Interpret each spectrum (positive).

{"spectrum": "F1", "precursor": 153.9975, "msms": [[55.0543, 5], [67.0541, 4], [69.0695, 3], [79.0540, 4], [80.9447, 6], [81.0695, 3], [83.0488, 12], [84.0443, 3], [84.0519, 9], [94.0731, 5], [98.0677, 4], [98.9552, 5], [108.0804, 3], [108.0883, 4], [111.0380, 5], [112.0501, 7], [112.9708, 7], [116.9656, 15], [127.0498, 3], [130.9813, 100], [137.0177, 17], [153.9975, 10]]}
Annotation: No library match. No formula scored well. RT = 1.1 min

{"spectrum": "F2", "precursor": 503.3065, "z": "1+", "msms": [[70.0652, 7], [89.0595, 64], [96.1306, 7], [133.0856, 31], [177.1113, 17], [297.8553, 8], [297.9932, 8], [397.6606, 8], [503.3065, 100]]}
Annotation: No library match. No formula scored well. Fragments with one fitting formula: 133.0856 C6H13O3+, 89.0595 C4H9O2+, 70.0652 C4H8N+. RT = 4.2 min

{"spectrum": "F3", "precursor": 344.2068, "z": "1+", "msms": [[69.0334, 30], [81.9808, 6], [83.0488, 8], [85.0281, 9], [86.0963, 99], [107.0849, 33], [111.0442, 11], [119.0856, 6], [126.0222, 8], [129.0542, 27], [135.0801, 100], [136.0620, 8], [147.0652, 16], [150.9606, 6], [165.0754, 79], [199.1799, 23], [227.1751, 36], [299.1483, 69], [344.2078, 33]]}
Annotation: Best ion formula, uncertain: C17H30NO6+. Another ion of the same compound would help confirm this. RT = 4.5 min.
Annotated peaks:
  m/z 344.2078 C17H30NO6+ precursor
  m/z 299.1483 C15H23O6+ (C2H7N lost)
  m/z 165.0754 C6H13O5+
  m/z 147.0652 C6H11O4+
  m/z 135.0801 C9H11O+
  m/z 129.0542 C6H9O3+
  m/z 119.0856 C9H11+
  m/z 111.0442 C6H7O2+
  m/z 107.0849 C8H11+
  m/z 86.0963 C5H12N+
  m/z 85.0281 C4H5O2+
  m/z 83.0488 C5H7O+
  m/z 69.0334 C4H5O+

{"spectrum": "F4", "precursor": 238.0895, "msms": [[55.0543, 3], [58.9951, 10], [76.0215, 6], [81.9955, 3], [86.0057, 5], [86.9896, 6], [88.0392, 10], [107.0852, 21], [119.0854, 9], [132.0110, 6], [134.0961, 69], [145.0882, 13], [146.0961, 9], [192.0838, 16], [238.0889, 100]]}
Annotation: [M+H]+ of C12H15NO2S; a weak lead is 2-(3,4-dimethylphenyl)-1,3-thiazolidine-4-carboxylic acid, Cc1ccc(C2NC(C(=O)O)CS2)cc1C or something close to it. Likely class: Carboxylic acids and derivatives. RT = 4.7 min.
Annotated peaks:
  m/z 238.0889 C12H16NO2S+ precursor
  m/z 192.0838 C11H14NS+ (CH2O2 lost)
  m/z 146.0961 C10H12N+ (C2H4O2S lost)
  m/z 145.0882 C10H11N+•
  m/z 134.0961 C9H12N+
  m/z 132.0110 C4H6NO2S+
  m/z 119.0854 C9H11+
  m/z 107.0852 C8H11+
  m/z 88.0392 C3H6NO2+
  m/z 86.9896 C3H3OS+
  m/z 86.0057 C3H4NS+
  m/z 76.0215 C2H6NS+
  m/z 58.9951 C2H3S+
  m/z 55.0543 C4H7+
Ranked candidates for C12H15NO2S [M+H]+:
  2-(3,5-dimethylphenyl)-1,3-thiazolidine-4-carboxylic acid, Cc1cc(C)cc(C2NC(C(=O)O)CS2)c1, p=0.30
  2-(3,4-dimethylphenyl)-1,3-thiazolidine-4-carboxylic acid, Cc1ccc(C2NC(C(=O)O)CS2)cc1C, p=0.27
  2-(2,5-dimethylphenyl)-1,3-thiazolidine-4-carboxylic acid, Cc1ccc(C)c(C2NC(C(=O)O)CS2)c1, p=0.03
  other, p=0.40

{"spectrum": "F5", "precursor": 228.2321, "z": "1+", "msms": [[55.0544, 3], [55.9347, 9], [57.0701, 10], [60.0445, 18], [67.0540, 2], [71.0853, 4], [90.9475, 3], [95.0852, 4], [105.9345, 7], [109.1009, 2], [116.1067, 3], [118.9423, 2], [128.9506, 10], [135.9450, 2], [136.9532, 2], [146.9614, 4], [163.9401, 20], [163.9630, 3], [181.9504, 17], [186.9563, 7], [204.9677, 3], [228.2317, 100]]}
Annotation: Ion formula C14H30NO+; adduct and structure open. RT = 5.3 min

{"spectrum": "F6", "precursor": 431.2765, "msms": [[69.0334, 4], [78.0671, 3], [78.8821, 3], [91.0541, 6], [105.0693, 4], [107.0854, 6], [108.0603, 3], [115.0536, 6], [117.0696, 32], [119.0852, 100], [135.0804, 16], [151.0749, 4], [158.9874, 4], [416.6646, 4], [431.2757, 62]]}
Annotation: [M+Na]+ of C24H40O5; a weak lead is Muricholic acid, CC(CCC(=O)O)C1CCC2C3C(O)C(O)C4CC(O)CCC4(C)C3CCC12C or something close to it. Likely class: Steroids and steroid derivatives. Another ion of the same compound would help confirm this. RT = 5.8 min.
Annotated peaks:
  m/z 431.2757 C24H40NaO5+ precursor
  m/z 135.0804 C9H11O+
  m/z 119.0852 C9H11+
  m/z 117.0696 C9H9+
  m/z 115.0536 C9H7+
  m/z 107.0854 C8H11+
  m/z 91.0541 C7H7+

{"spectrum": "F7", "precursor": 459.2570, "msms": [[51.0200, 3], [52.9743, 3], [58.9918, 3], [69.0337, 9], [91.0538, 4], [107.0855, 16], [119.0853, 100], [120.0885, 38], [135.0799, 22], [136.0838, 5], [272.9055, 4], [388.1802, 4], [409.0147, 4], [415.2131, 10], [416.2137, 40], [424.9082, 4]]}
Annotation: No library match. No formula scored well. Fragments with one fitting formula: 135.0799 C9H11O+, 119.0853 C9H11+, 107.0855 C8H11+, 69.0337 C4H5O+. RT = 6.6 min

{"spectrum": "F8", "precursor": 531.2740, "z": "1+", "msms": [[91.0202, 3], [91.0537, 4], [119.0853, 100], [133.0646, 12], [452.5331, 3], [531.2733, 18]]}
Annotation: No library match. Ranked ion formulas (unconfirmed): C33H39O6+ (82% of fragment height). Under C33H39O6+: main product ions: 133.0646 C9H9O+, 119.0853 C9H11+, 91.0537 C7H7+. RT = 6.6 min

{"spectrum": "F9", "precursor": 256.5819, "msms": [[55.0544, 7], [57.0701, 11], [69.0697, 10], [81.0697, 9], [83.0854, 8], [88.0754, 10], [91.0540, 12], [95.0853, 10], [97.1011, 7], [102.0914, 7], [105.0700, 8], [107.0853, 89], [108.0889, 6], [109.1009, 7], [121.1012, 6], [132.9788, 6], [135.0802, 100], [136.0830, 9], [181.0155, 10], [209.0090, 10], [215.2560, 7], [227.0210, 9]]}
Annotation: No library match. No formula scored well. Fragments with one fitting formula: 55.0544 C4H7+. RT = 6.6 min

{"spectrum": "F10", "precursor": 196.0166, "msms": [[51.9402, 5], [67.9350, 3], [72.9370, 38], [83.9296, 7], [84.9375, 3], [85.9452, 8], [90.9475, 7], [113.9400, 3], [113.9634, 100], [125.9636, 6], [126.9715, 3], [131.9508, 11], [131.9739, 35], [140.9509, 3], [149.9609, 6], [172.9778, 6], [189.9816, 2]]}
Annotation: Reads as inorganic or metal-containing ion. RT = 6.7 min

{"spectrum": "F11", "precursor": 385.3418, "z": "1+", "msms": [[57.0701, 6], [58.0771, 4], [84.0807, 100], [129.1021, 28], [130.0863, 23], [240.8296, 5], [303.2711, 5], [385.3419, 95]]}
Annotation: [M+H]+ of C22H44N2O3; probably Lys-C16:0, CCCCCCCCCCCCCCCC(=O)NC(CCCCN)C(=O)O or a near isomer. Likely class: Carboxylic acids and derivatives. RT = 6.9 min.
Annotated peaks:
  m/z 385.3419 C22H45N2O3+ precursor
  m/z 130.0863 C6H12NO2+
  m/z 129.1021 C6H13N2O+
  m/z 84.0807 C5H10N+
  m/z 57.0701 C4H9+
Ranked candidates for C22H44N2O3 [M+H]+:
  Lys-C16:0, CCCCCCCCCCCCCCCC(=O)NC(CCCCN)C(=O)O, p=0.75
  2-amino-6-(hexadecanoylamino)hexanoic acid, CCCCCCCCCCCCCCCC(=O)NCCCCC(N)C(=O)O, p=0.04
  other, p=0.21

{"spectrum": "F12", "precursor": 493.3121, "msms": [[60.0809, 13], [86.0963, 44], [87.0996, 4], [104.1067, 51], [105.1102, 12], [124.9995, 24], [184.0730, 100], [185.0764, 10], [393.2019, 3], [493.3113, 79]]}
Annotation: Tentatively the lipid LPC 16:2 (C24H46NO7P, [M+H]+). The selected precursor is its M+1 isotope peak. RT = 7.0 min

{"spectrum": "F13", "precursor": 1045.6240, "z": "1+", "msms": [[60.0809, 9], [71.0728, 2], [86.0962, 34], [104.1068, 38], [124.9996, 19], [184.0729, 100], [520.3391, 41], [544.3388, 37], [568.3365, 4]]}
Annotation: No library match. No formula scored well. Fragments with one fitting formula: 104.1068 C5H14NO+, 86.0962 C5H12N+, 60.0809 C3H10N+. RT = 7.3 min

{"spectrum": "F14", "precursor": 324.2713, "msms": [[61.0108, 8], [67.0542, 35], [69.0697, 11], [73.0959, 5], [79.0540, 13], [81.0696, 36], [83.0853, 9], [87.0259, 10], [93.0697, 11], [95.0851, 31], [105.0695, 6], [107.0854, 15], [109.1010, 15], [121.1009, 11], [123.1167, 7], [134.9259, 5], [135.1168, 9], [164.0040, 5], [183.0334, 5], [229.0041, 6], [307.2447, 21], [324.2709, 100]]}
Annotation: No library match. Ranked ion formulas (unconfirmed): C20H38NS+ (87% of fragment height). Top candidate: [M+H]+ of C20H37NS. Under C20H38NS+: fragments: 307.2447 C20H35S+, 135.1168 C10H15+, 123.1167 C9H15+, 121.1009 C9H13+, 109.1010 C8H13+, 107.0854 C8H11+, 105.0695 C8H9+, 95.0851 C7H11+, 93.0697 C7H9+, 87.0259 C4H7S+, 83.0853 C6H11+, 81.0696 C6H9+, 79.0540 C6H7+, 69.0697 C5H9+, 67.0542 C5H7+, 61.0108 C2H5S+. Precursor loses NH3 to 307.2447. RT = 7.4 min

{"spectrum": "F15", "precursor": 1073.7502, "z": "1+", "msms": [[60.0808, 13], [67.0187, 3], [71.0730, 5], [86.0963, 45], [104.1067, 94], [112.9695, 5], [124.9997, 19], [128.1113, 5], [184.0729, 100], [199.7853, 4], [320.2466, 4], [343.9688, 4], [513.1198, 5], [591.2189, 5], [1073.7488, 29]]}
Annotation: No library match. No formula scored well. Fragments with one fitting formula: 104.1067 C5H14NO+, 86.0963 C5H12N+, 60.0808 C3H10N+. RT = 8.3 min

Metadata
Sample origin: Mus musculus
Mass spectrometer: Q Exactive
Study: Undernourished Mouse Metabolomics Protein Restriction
